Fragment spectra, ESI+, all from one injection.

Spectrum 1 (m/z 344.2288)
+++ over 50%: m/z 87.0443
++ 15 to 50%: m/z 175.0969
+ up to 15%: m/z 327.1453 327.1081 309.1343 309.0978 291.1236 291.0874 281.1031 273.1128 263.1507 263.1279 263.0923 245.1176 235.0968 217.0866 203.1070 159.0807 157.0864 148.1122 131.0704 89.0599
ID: Tentatively heptaethylene glycol, OCCOCCOCCOCCOCCOCCOCCO (C14H30O8, [M+NH4]+). Estimated probability 0.67. Retention time: 3.9 min.
Possible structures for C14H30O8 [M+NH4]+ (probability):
- heptaethylene glycol, OCCOCCOCCOCCOCCOCCOCCO 67%
- something else 33%
Fragment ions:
- 175.0969 = C8H15O4+
- 159.0807 = C11H11O+
- 131.0704 = C6H11O3+
- 87.0443 = C4H7O2+

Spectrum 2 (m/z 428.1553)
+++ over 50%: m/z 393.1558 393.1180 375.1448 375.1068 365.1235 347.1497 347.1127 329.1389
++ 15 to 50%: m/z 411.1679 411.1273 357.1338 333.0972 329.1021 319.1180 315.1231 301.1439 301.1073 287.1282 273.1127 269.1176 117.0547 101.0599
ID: C19H26NO10+; most likely C19H22O10 as [M+NH4]+. No structure assigned. Estimated probability 0.89. Retention time: 4.1 min.
Fragment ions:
- 393.1180 = C19H21O9+ (loss of H2O + NH3)
- 375.1068 = C19H19O8+ (loss of 2 H2O + NH3)
- 365.1235 = C18H21O8+ (loss of CH5NO2)
- 347.1127 = C18H19O7+ (loss of CH7NO3)
- 333.0972 = C17H17O7+ (loss of C2H9NO3)
- 329.1021 = C18H17O6+ (loss of CH9NO4)
- 319.1180 = C17H19O6+
- 315.1231 = C18H19O5+
- 301.1439 = C18H21O4+
- 301.1073 = C17H17O5+
- 287.1282 = C17H19O4+
- 273.1127 = C16H17O4+
- 269.1176 = C17H17O3+
- 117.0547 = C5H9O3+
- 101.0599 = C5H9O2+

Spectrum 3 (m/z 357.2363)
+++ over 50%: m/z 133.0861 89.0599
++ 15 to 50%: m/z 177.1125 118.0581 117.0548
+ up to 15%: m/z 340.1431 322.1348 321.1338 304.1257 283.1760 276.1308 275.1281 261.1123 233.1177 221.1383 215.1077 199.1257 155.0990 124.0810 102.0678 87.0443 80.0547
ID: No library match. No confident formula. Fragments with one fitting formula: 133.0861 C6H13O3+, 117.0548 C5H9O3+, 89.0599 C4H9O2+, 87.0443 C4H7O2+. Commonly read as 133.0861 (polyethylene glycol unit), 89.0599 (polyethylene glycol unit), though other structures fit. Retention time: 4.7 min.

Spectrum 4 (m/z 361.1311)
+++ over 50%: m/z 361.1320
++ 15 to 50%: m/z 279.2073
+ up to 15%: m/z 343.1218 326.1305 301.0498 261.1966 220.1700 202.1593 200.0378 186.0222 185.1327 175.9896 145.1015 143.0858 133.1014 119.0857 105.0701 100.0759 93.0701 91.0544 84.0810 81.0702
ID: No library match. No confident formula. Mass differences fit H2O to 343.1218. Fragments with one fitting formula: 145.1015 C11H13+, 143.0858 C11H11+, 133.1014 C10H13+, 119.0857 C9H11+, 105.0701 C8H9+, 100.0759 C5H10NO+, 93.0701 C7H9+, 91.0544 C7H7+, 84.0810 C5H10N+, 81.0702 C6H9+. Commonly read as 91.0544 (benzyl or tropylium), 84.0810 (lysine or pipecolate immonium), though other structures fit. Retention time: 4.2 min.

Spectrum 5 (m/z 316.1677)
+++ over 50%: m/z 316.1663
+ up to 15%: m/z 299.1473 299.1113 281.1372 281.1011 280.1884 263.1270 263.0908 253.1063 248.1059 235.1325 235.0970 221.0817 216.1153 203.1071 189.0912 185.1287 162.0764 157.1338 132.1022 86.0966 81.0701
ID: Reads as calcium adduct ion (CaC13H28N2O4+). Estimated probability 0.63. Retention time: 4.0 min.

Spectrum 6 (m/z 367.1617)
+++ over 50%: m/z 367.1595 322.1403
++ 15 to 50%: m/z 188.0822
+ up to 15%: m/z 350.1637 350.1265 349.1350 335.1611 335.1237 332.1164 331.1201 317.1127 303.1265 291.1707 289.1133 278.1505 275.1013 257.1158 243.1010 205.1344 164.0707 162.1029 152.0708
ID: Tentative composition C16H23N4O6+. Estimated probability 0.76. Retention time: 4.2 min.
Fragment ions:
- 367.1595 = C16H23N4O6+ (precursor)
- 322.1403 = C15H20N3O5+ (loss of CH3NO)
- 278.1505 = C14H20N3O3+ (loss of C2H3NO3)
- 205.1344 = C12H17N2O+
- 188.0822 = C10H10N3O+
- 162.1029 = C9H12N3+

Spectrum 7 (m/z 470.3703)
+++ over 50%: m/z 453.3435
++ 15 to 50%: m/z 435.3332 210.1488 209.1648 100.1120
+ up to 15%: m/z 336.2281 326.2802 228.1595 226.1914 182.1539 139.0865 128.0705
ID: Tentatively O=C1CCCCC(=O)NCCCCCCNC(=O)CCCCC(=O)NCCCCCCN1 (C24H44N4O4, [M+NH4]+). Class: Lactams. Estimated probability 0.68. Retention time: 4.5 min.
Possible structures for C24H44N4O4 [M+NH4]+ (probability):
- O=C1CCCCC(=O)NCCCCCCNC(=O)CCCCC(=O)NCCCCCCN1 68%
- something else 32%
Fragment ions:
- 453.3435 = C24H45N4O4+ (loss of NH3)
- 435.3332 = C24H43N4O3+ (loss of H2O + NH3)
- 226.1914 = C12H24N3O+
- 210.1488 = C12H20NO2+
- 209.1648 = C12H21N2O+
- 182.1539 = C11H20NO+
- 100.1120 = C6H14N+

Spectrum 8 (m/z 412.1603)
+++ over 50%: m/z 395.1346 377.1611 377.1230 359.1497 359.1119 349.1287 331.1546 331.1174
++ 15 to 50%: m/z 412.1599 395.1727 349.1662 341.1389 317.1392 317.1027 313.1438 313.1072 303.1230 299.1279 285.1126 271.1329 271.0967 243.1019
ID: C19H26NO9+; most likely C19H22O9 as [M+NH4]+. No structure assigned. Estimated probability 0.90. Retention time: 4.5 min.
Fragment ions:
- 412.1599 = C19H26NO9+ (precursor)
- 395.1346 = C19H23O9+ (loss of NH3)
- 377.1230 = C19H21O8+ (loss of H2O + NH3)
- 359.1119 = C19H19O7+ (loss of 2 H2O + NH3)
- 349.1287 = C18H21O7+ (loss of CH5NO2)
- 331.1174 = C18H19O6+ (loss of CH7NO3)
- 317.1392 = C18H21O5+ (loss of CH5NO4)
- 317.1027 = C17H17O6+ (loss of C2H9NO3)
- 313.1072 = C18H17O5+ (loss of CH9NO4)
- 303.1230 = C17H19O5+
- 299.1279 = C18H19O4+
- 285.1126 = C17H17O4+
- 271.1329 = C17H19O3+
- 271.0967 = C16H15O4+
- 243.1019 = C15H15O3+

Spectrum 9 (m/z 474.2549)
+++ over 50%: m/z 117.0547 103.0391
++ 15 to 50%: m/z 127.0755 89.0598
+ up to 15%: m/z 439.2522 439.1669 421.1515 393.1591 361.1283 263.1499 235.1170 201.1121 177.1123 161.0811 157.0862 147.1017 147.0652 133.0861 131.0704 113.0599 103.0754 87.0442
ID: Tentatively COC(=O)COCCOCCOCCOCCOCCOCCOCCOCC(=O)O or a related isomer (C19H36O12, [M+NH4]+). Class: Carboxylic acids and derivatives. Estimated probability 0.51. Retention time: 4.6 min.
Possible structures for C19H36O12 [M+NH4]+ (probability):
- COC(=O)COCCOCCOCCOCCOCCOCCOCCOCC(=O)O 21%
- something else 79%
Fragment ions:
- 201.1121 = C10H17O4+
- 161.0811 = C7H13O4+
- 157.0862 = C8H13O3+
- 147.0652 = C6H11O4+
- 133.0861 = C6H13O3+
- 131.0704 = C6H11O3+
- 127.0755 = C7H11O2+
- 117.0547 = C5H9O3+
- 103.0754 = C5H11O2+
- 103.0391 = C4H7O3+
- 89.0598 = C4H9O2+
- 87.0442 = C4H7O2+

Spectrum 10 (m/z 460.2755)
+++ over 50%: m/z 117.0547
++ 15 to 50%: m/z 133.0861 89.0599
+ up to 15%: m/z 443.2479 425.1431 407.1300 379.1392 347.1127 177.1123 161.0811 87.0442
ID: [M+NH4]+ of C19H38O11, probably COC(=O)COCCOCCOCCOCCOCCOCCOCCOCCO. Class: Carboxylic acids and derivatives. Estimated probability 0.73. Retention time: 4.4 min.
Possible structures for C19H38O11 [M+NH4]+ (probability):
- COC(=O)COCCOCCOCCOCCOCCOCCOCCOCCO 73%
- O=C(O)CCOCCOCCOCCOCCOCCOCCOCCOCCO 5%
- something else 22%
Fragment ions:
- 443.2479 = C19H39O11+ (loss of NH3)
- 177.1123 = C8H17O4+
- 161.0811 = C7H13O4+
- 133.0861 = C6H13O3+
- 117.0547 = C5H9O3+
- 89.0599 = C4H9O2+
- 87.0442 = C4H7O2+

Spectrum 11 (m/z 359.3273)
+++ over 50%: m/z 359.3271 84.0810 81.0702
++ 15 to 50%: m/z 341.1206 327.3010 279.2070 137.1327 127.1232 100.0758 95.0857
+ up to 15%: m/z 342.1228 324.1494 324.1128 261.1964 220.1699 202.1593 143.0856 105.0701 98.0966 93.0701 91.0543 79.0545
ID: Tentative composition C20H43N2O3+. Estimated probability 0.56. Retention time: 4.2 min.
Fragment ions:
- 359.3271 = C20H43N2O3+ (precursor)
- 327.3010 = C19H39N2O2+ (loss of CH4O)
- 143.0856 = C11H11+
- 137.1327 = C10H17+
- 127.1232 = C7H15N2+
- 105.0701 = C8H9+
- 100.0758 = C5H10NO+
- 98.0966 = C6H12N+
- 95.0857 = C7H11+
- 93.0701 = C7H9+
- 91.0543 = C7H7+
- 84.0810 = C5H10N+
- 81.0702 = C6H9+
- 79.0545 = C6H7+

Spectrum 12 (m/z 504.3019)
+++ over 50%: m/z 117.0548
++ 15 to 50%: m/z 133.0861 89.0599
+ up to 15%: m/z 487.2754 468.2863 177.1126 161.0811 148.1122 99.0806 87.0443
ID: [M+NH4]+ of C21H42O12, probably COC(=O)COCCOCCOCCOCCOCCOCCOCCOCCOCCO. Class: Carboxylic acids and derivatives. Estimated probability 0.78. Retention time: 4.6 min.
Possible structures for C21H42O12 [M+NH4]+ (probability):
- COC(=O)COCCOCCOCCOCCOCCOCCOCCOCCOCCO 78%
- something else 22%
Fragment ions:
- 177.1126 = C8H17O4+
- 161.0811 = C7H13O4+
- 133.0861 = C6H13O3+
- 117.0548 = C5H9O3+
- 89.0599 = C4H9O2+
- 87.0443 = C4H7O2+

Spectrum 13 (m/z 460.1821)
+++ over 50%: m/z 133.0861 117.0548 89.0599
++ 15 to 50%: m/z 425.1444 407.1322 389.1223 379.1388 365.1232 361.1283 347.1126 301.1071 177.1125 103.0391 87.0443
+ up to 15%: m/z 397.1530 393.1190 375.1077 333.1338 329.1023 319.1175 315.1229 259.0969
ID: C20H30NO11+; most likely C20H26O11 as [M+NH4]+. No structure assigned. Estimated probability 0.75. Retention time: 4.2 min.
Fragment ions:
- 425.1444 = C20H25O10+ (loss of H2O + NH3)
- 393.1190 = C19H21O9+ (loss of CH9NO2)
- 379.1388 = C19H23O8+ (loss of CH7NO3)
- 375.1077 = C19H19O8+ (loss of CH11NO3)
- 365.1232 = C18H21O8+ (loss of C2H9NO3)
- 361.1283 = C19H21O7+ (loss of CH9NO4)
- 347.1126 = C18H19O7+
- 333.1338 = C18H21O6+
- 329.1023 = C18H17O6+
- 319.1175 = C17H19O6+
- 315.1229 = C18H19O5+
- 301.1071 = C17H17O5+
- 177.1125 = C8H17O4+
- 133.0861 = C6H13O3+
- 117.0548 = C5H9O3+
- 103.0391 = C4H7O3+
- 89.0599 = C4H9O2+
- 87.0443 = C4H7O2+

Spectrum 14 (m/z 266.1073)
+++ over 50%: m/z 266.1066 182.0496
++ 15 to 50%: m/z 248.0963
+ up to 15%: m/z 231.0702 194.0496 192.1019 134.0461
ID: [M+H]+ of C11H15N5OS, probably CSc1nc(NCC=C(C)CO)c2[nH]cnc2n1. Class: Imidazopyrimidines. Estimated probability 0.80. Retention time: 4.5 min.
Possible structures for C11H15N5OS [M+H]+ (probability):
- CSc1nc(NCC=C(C)CO)c2[nH]cnc2n1 80%
- something else 20%
Fragment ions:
- 266.1066 = C11H16N5OS+ (precursor)
- 248.0963 = C11H14N5S+ (loss of H2O)
- 231.0702 = C11H11N4S+ (loss of H2O + NH3)
- 182.0496 = C6H8N5S+ (loss of C5H8O)

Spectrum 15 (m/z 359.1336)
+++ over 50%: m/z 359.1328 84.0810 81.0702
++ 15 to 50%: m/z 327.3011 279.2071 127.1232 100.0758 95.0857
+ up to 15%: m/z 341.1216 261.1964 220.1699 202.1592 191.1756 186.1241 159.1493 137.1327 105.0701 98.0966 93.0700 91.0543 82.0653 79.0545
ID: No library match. No confident formula. Fragments with one fitting formula: 137.1327 C10H17+, 127.1232 C7H15N2+, 100.0758 C5H10NO+, 98.0966 C6H12N+, 95.0857 C7H11+, 84.0810 C5H10N+, 81.0702 C6H9+, 79.0545 C6H7+. Commonly read as 84.0810 (lysine or pipecolate immonium), though other structures fit. Retention time: 4.1 min.

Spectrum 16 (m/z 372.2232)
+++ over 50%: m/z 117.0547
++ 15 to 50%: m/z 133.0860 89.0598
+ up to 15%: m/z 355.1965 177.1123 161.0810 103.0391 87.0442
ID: [M+NH4]+ of C15H30O9, probably COC(=O)COCCOCCOCCOCCOCCOCCO. Class: Carboxylic acids and derivatives. Estimated probability 0.73. Retention time: 4.0 min.
Possible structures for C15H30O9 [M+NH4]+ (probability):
- COC(=O)COCCOCCOCCOCCOCCOCCO 73%
- O=C(O)CCOCCOCCOCCOCCOCCOCCO 5%
- something else 22%
Fragment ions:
- 355.1965 = C15H31O9+ (loss of NH3)
- 177.1123 = C8H17O4+
- 161.0810 = C7H13O4+
- 133.0860 = C6H13O3+
- 117.0547 = C5H9O3+
- 89.0598 = C4H9O2+

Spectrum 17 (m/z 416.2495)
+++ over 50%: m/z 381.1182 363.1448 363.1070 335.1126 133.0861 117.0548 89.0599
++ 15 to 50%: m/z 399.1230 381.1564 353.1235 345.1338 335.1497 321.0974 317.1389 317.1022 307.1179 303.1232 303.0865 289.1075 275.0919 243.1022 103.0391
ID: The ion is C17H38NO10+. A better scan would help confirm this. Much of the strong signal is not assigned to this ion. Retention time: 4.0 min.

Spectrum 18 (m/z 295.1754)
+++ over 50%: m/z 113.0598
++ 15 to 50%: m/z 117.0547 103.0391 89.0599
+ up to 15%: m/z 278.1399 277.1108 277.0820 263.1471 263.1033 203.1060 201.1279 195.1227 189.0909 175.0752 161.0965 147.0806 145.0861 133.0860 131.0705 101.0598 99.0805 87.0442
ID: C13H27O7+; most likely C13H26O7 as [M+H]+. No structure assigned. Estimated probability 0.85. Retention time: 4.3 min.
Fragment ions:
- 195.1227 = C8H19O5+
- 133.0860 = C6H13O3+
- 131.0705 = C6H11O3+
- 117.0547 = C5H9O3+
- 113.0598 = C6H9O2+
- 103.0391 = C4H7O3+
- 101.0598 = C5H9O2+
- 99.0805 = C6H11O+
- 89.0599 = C4H9O2+
- 87.0442 = C4H7O2+

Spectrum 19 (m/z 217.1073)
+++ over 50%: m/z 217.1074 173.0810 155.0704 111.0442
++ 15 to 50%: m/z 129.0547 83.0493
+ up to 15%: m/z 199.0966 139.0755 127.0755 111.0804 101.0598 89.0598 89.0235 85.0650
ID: Tentatively Lactone G (AA-DEG), O=C1CCCCC(=O)OCCOCCO1 (C10H16O5, [M+H]+). Estimated probability 0.62. Retention time: 4.6 min.
Possible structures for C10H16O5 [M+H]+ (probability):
- Lactone G (AA-DEG), O=C1CCCCC(=O)OCCOCCO1 62%
- something else 38%
Fragment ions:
- 217.1074 = C10H17O5+ (precursor)
- 199.0966 = C10H15O4+ (loss of H2O)
- 173.0810 = C8H13O4+ (loss of C2H4O)
- 155.0704 = C8H11O3+ (loss of C2H6O2)
- 129.0547 = C6H9O3+ (loss of C4H8O2)
- 127.0755 = C7H11O2+ (loss of C3H6O3)
- 111.0442 = C6H7O2+
- 101.0598 = C5H9O2+
- 89.0598 = C4H9O2+
- 83.0493 = C5H7O+

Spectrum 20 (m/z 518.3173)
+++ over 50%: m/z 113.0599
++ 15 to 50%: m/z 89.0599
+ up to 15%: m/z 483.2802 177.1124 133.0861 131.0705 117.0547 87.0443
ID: C22H48NO12+; most likely C22H44O12 as [M+NH4]+. No structure assigned. Estimated probability 0.88. Retention time: 4.6 min.
Fragment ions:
- 133.0861 = C6H13O3+
- 131.0705 = C6H11O3+
- 113.0599 = C6H9O2+
- 89.0599 = C4H9O2+
- 87.0443 = C4H7O2+

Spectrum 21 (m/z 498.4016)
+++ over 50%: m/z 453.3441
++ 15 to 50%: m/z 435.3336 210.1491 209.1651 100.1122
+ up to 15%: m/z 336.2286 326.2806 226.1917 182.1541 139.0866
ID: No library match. No confident formula. Mass differences fit C2H7N to 453.3441. Fragments with one fitting formula: 100.1122 C6H14N+. Retention time: 4.5 min.

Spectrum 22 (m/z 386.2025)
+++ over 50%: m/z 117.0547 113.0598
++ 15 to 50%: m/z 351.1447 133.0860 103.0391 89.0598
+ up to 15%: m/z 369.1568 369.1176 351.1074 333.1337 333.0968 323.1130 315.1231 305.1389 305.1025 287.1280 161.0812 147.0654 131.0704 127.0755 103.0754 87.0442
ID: Tentatively COC(=O)COCCOCCOCCOCCOCCOCC(=O)O or a related isomer (C15H28O10, [M+NH4]+). Estimated probability 0.51. Retention time: 4.0 min.
Possible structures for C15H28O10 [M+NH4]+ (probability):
- COC(=O)COCCOCCOCCOCCOCCOCC(=O)O 27%
- something else 73%
Fragment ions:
- 161.0812 = C7H13O4+
- 147.0654 = C6H11O4+
- 133.0860 = C6H13O3+
- 131.0704 = C6H11O3+
- 127.0755 = C7H11O2+
- 117.0547 = C5H9O3+
- 113.0598 = C6H9O2+
- 103.0754 = C5H11O2+
- 103.0391 = C4H7O3+
- 89.0598 = C4H9O2+
- 87.0442 = C4H7O2+

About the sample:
Source given for the study: Ocean Environmental Samples
Instrument: Q Exactive
Method: Q Exactive
Dataset: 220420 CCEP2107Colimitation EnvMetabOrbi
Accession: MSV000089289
